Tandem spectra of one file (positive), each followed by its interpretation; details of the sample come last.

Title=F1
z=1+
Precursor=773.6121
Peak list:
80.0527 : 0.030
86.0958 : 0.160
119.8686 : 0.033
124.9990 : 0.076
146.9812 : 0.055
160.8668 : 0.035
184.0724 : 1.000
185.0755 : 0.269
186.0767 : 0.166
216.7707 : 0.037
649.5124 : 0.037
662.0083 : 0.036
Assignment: Assigned ions: 184.0724 C5H15NO4P+, 124.9990 C2H6O4P+, 86.0958 C5H12N+. Likely the lipid SM 38:2;O3 (C43H85N2O7P, [M+H]+). Estimated probability 0.84. RT 952 s.

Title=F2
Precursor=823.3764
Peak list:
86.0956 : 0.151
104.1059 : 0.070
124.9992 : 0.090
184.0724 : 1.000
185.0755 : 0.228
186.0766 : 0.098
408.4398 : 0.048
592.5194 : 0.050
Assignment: Low-mass fragments fit 104.1059 C5H14NO+, 86.0956 C5H12N+. RT 953 s.

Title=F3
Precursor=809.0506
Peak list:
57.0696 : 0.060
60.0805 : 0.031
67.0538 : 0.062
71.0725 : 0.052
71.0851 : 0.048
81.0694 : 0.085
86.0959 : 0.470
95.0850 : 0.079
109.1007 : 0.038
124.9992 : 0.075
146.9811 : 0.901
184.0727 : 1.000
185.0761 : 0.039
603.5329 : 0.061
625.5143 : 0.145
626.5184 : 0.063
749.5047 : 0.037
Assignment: Low-mass fragments fit 95.0850 C7H11+, 86.0959 C5H12N+, 81.0694 C6H9+, 67.0538 C5H7+, 57.0696 C4H9+. RT 949 s.

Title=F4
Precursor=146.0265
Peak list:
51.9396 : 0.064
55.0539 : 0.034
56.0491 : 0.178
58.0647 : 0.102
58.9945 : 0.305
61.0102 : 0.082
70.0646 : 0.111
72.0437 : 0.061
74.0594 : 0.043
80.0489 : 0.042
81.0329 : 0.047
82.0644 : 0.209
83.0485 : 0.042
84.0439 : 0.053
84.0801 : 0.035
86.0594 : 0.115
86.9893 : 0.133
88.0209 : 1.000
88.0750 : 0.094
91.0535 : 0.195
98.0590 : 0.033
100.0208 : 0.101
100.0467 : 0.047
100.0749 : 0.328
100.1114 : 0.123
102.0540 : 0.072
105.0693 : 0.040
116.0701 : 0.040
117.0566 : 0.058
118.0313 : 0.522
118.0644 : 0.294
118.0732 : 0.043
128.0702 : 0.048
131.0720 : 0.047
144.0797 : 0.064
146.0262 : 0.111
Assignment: Losses from the precursor: CO to 118.0313, CH2O2 to 100.0208. Fragment formulas: 118.0313 C4H8NOS+, 88.0209 C3H6NS+, 58.9945 C2H3S+. Likely formula C5H7NO2S ([M+H]+, ion C5H8NO2S+). Estimated probability 0.77. RT 960 s.
Candidates for C5H7NO2S [M+H]+, with the chance of each: 0.06 2-oxo-2-(1,3-thiazolidin-4-yl)acetaldehyde, O=CC(=O)C1CSCN1 | 0.06 2-oxo-2-(1,3-thiazolidin-5-yl)acetaldehyde, O=CC(=O)C1CNCS1 | 0.88 none of these

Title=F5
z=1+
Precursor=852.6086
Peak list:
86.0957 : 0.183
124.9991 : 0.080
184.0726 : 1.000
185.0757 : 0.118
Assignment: Assigned ions: 184.0726 C5H15NO4P+, 124.9991 C2H6O4P+, 86.0957 C5H12N+. Likely the lipid PC 40:5;O (C48H86NO9P, [M+H]+). Estimated probability 0.74. RT 958 s.

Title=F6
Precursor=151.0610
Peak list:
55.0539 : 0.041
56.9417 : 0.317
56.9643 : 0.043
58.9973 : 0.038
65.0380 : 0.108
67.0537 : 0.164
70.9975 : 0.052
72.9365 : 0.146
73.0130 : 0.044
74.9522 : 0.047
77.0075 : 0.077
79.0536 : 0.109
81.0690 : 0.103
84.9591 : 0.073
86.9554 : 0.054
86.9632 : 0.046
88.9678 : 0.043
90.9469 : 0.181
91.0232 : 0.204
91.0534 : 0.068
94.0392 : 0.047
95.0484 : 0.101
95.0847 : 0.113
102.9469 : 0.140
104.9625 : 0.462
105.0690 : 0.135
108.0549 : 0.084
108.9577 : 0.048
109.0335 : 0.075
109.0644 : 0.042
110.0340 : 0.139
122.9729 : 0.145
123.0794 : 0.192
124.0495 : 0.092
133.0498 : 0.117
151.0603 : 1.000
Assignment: Losses from the precursor: H2O to 133.0498, HCN to 124.0495, HNCO to 108.0549. Tentative composition C6H7N4O+. This spectrum alone may not be enough to confirm it. Some main peaks are unassigned, so the spectrum may be mixed. RT 956 s.

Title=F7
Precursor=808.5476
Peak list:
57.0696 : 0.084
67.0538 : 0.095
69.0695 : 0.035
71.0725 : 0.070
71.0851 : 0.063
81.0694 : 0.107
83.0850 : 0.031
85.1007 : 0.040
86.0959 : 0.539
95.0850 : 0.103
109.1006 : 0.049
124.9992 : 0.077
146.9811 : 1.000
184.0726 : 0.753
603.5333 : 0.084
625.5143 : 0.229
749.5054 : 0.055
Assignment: Low-mass fragments fit 95.0850 C7H11+, 86.0959 C5H12N+, 81.0694 C6H9+, 67.0538 C5H7+, 57.0696 C4H9+. RT 950 s.

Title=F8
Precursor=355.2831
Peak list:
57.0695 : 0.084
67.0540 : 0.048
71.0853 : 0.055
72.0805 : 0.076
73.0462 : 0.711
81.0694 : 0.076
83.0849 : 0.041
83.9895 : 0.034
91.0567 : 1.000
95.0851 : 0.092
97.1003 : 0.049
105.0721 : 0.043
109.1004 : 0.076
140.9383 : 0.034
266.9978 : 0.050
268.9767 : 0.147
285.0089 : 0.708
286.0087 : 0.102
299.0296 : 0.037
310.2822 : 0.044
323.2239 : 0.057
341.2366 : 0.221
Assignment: Reads as siloxane background ion. Estimated probability 0.95. RT 956 s.

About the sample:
Organism or sample type: Homo sapiens
MS platform: Orbitrap Fusion Lumos
Group: suite 3 material C
Material: plasma (NIST RM 8231 suite)
Method: C18 HSS T3, positive mode
Extract: cold ethanol protein precipitation
Dataset: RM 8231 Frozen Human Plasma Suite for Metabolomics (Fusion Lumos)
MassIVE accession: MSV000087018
